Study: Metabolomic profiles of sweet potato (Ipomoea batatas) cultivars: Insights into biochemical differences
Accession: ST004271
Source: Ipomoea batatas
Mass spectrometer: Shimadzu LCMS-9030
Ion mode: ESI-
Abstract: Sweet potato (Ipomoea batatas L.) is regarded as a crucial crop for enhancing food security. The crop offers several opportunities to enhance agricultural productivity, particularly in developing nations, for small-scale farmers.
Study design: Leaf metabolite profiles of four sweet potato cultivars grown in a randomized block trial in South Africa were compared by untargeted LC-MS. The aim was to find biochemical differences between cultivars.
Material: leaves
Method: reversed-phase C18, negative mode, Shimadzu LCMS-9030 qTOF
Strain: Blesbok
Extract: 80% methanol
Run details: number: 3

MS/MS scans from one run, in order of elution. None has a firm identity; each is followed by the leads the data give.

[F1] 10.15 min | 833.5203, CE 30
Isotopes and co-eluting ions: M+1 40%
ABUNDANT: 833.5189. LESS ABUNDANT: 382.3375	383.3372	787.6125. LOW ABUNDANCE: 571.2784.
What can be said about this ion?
Composition C43H78O13P-; not identified further. A better scan would help confirm this.

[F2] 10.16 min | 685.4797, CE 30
ABUNDANT: 255.2335 [C16H31O2-]	279.2323 [C18H31O2-]. LESS ABUNDANT: 278.2187	281.2434	423.2498 [C20H40O7P-].
Which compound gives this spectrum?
Tentatively CCCCCCCC=CCCCCCCCC(=O)OCC(COP(=O)(O)OC)OC(=O)CCCCCCCC=CCCCCCCC or a related isomer (C38H71O8P, [M-H]-). Likely class: Glycerophospholipids. Estimated probability 0.53.
Structure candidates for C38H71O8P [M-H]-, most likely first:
- CCCCCC=CCC=CCCCCCCCC(=O)OCC(COP(=O)(O)OC)OC(=O)CCCCCCCCCCCCCCC (in silico) (13%)
- CCCCCCC=CCCCCCCCC(=O)OCC(COP(=O)(O)OC)OC(=O)CCCCCCCC=CCCCCCCCC (11%)
- CCCCCCCC=CCCCCCCCC(=O)OCC(COP(=O)(O)OC)OC(=O)CCCCCCCC=CCCCCCCC (4%)
- something else (72%)

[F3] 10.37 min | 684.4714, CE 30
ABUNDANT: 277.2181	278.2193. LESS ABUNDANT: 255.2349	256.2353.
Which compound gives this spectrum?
Composition C38H68O8P-; not identified further. What was isolated is the M+1 isotope of that ion.

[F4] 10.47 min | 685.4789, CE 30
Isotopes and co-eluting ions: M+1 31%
ABUNDANT: 279.2327 [C18H31O2-]. LESS ABUNDANT: 255.2340. LOW ABUNDANCE: 278.2212.
What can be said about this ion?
A weak lead: PA 35:2, C38H71O8P, [M-H]-. Estimated probability 0.60.

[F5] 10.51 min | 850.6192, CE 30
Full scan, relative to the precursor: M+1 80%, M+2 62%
ABUNDANT: 814.6415 [C46H88NO10- (loss of HCl)]. LESS ABUNDANT: 478.1378	850.6205 [precursor]. LOW ABUNDANCE: 608.7437.
Annotation?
A weak lead: HexCer 40:1;O4, C46H89NO10, [M+Cl]-. This ion alone may not settle the call. Estimated probability 0.52.

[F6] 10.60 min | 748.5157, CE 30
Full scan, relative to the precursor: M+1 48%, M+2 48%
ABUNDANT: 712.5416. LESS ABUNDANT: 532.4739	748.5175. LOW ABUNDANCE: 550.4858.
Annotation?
Composition C40H75ClNO9-; not identified further. This ion alone may not settle the call.

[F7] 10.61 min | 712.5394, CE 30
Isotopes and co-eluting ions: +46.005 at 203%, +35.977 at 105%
ABUNDANT: 532.4742 [C34H62NO3-]	550.4861	712.5400 [precursor]. LESS ABUNDANT: 113.0235 [C5H5O3-]	277.2214.
Identity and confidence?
C40H74NO9-; most likely C40H75NO9 as [M-H]-. No structure assigned. Likely class: Sphingolipids. Estimated probability 0.74.

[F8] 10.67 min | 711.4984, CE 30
ABUNDANT: 277.2169 [C18H29O2-]	281.2485 [C18H33O2-]. LESS ABUNDANT: 279.2333 [C18H31O2-]	283.2650 [C18H35O2-].
What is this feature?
Tentatively CCC=CCC=CCC=CCCCCCCCC(=O)OC(COC(=O)CCCCCCCCCCCCCCCCC)COP(=O)(O)OC or a related isomer (C40H73O8P, [M-H]-). Likely class: Glycerophospholipids. Estimated probability 0.51.
Structure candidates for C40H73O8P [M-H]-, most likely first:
- CCC=CCC=CCC=CCCCCCCCC(=O)OC(COC(=O)CCCCCCCCCCCCCCCCC)COP(=O)(O)OC (51%)
- something else (49%)
